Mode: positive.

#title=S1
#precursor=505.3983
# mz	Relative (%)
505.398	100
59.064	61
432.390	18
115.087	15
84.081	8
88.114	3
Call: Fragments with one fitting formula: 115.087 C5H11N2O+, 84.081 C5H10N+. Elutes at 327 s.

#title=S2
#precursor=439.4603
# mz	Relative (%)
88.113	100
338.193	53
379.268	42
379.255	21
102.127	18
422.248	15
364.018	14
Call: Ion formula probably C28H59N2O+. A better scan would help confirm this. Elutes at 333 s.

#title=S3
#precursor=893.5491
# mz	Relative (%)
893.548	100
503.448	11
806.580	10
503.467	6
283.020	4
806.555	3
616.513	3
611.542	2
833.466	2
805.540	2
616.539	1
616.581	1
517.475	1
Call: Probably PI O-38:5, C47H83O12P, as [M+Na]+. This ion alone may not settle the call. Confidence 0.76. Elutes at 335 s.
Peak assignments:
  m/z 893.548 C47H83NaO12P+ precursor
  m/z 616.581 C41H76O3+•
  m/z 611.542 C41H71O3+
  m/z 503.467 C30H63O5+
  m/z 503.448 C33H59O3+

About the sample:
Species: Mus musculus
Sample metadata: material: sciatic nerve; enos background: +/+; health: diabetic; genotype: db/db
Study: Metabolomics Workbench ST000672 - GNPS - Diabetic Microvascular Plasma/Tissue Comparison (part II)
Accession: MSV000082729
